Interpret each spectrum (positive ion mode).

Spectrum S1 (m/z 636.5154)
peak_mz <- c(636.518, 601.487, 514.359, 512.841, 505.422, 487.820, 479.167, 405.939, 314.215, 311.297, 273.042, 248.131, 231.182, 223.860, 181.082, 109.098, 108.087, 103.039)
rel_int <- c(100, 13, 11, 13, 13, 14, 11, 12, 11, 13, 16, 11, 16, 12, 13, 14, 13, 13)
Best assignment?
Ion formula probably C36H71NNaO6+. This ion alone may not settle the call. RT 521 s.

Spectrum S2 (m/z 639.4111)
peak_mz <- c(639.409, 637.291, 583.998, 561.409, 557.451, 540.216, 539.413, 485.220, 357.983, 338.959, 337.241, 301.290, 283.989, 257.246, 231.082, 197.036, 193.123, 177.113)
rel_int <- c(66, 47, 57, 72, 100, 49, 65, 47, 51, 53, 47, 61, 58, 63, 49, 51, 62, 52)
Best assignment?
Ion formula probably C33H60NaO10+. This ion alone may not settle the call. RT 400 s.

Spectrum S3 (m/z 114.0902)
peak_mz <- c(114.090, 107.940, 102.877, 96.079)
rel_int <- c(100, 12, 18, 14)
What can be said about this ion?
The ion is C6H12NO+. This scan alone may not settle the call. RT 423 s.

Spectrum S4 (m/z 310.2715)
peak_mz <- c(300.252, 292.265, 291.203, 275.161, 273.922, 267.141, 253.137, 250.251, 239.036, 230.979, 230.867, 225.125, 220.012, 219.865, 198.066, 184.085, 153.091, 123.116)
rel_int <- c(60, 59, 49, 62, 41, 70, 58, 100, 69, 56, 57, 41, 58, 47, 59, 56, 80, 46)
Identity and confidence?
Ion formula probably C19H36NO2+. This scan alone may not settle the call. Much of the strong signal is not assigned to this ion. RT 375 s.

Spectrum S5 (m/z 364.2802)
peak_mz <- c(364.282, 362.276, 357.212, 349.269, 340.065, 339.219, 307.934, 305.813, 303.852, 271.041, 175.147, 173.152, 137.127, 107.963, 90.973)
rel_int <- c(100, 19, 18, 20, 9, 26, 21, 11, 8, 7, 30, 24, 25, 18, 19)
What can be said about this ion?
The ion is C20H39NNaO3+. This ion alone may not settle the call. Much of the strong signal is not assigned to this ion. RT 396 s.

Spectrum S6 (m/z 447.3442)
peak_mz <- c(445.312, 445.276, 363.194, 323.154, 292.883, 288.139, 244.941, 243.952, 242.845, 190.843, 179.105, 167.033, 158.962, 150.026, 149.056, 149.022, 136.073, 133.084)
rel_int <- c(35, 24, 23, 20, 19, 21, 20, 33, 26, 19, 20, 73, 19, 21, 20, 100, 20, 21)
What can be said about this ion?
The ion is C28H47O4+. This scan alone may not settle the call. Much of the strong signal is not assigned to this ion. RT 578 s.

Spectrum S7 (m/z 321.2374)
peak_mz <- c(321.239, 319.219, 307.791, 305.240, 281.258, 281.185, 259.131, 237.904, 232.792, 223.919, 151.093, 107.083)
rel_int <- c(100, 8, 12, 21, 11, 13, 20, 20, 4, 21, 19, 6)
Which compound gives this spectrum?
Ion formula probably C18H34NaO3+. This ion alone may not settle the call. RT 413 s.

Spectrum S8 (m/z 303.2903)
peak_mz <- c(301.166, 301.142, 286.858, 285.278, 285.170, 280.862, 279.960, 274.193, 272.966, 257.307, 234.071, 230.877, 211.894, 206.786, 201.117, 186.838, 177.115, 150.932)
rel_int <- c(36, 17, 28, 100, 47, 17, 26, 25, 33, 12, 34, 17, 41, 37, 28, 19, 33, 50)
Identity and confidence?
Ion formula probably C18H39O3+. This ion alone may not settle the call. Much of the strong signal is not assigned to this ion. RT 514 s.

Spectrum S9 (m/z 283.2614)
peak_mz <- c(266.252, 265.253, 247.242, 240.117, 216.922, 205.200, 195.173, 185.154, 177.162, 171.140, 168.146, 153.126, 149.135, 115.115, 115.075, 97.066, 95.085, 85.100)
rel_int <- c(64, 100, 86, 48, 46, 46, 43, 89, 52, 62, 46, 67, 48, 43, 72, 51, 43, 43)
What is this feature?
Ion formula probably C18H35O2+. Much of the strong signal is not assigned to this ion. RT 482 s.

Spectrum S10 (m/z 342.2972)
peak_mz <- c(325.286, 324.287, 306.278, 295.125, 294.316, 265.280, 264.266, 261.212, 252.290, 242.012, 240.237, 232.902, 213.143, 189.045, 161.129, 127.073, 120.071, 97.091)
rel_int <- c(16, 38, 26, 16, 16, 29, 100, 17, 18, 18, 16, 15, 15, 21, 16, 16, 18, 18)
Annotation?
Ion formula probably C20H40NO3+. This ion alone may not settle the call. Much of the strong signal is not assigned to this ion. RT 395 s.

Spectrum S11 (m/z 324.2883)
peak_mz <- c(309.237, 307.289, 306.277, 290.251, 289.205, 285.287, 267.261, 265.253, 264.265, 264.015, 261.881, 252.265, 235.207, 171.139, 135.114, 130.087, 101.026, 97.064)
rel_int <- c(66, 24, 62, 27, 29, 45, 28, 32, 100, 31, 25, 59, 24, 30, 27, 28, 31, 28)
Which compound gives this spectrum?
The ion is C20H38NO2+. This scan alone may not settle the call. Much of the strong signal is not assigned to this ion. RT 394 s.

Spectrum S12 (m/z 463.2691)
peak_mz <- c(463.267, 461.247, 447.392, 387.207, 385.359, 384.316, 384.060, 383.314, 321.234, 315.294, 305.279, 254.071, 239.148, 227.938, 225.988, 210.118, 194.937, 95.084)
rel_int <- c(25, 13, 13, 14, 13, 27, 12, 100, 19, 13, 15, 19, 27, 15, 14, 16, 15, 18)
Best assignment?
Ion formula probably C21H44NaO7S+. RT 470 s.

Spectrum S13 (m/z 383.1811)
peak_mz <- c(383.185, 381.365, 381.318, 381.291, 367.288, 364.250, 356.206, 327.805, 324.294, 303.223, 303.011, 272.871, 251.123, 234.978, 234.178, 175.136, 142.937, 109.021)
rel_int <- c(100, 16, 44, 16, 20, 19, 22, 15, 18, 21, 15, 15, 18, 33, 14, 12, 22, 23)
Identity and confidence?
Ion formula probably C21H28NaO5+. This ion alone may not settle the call. Much of the strong signal is not assigned to this ion. RT 419 s.

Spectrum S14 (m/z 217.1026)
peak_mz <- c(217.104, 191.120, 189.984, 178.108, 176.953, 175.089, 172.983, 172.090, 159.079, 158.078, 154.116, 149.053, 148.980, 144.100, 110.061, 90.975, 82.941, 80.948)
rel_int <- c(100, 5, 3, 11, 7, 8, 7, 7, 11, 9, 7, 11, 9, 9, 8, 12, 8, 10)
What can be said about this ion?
Likely inorganic or metal-containing ion. This scan alone may not settle the call. Confidence 0.72. RT 537 s.

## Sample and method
Organism or sample type: Homo sapiens
MS platform: maXis
Run details: clinical group: healthy; method: C18 positive ESI, maXis Q-TOF; material: skin swab, Foot; time: week 0; treatment: personal products before study
Dataset: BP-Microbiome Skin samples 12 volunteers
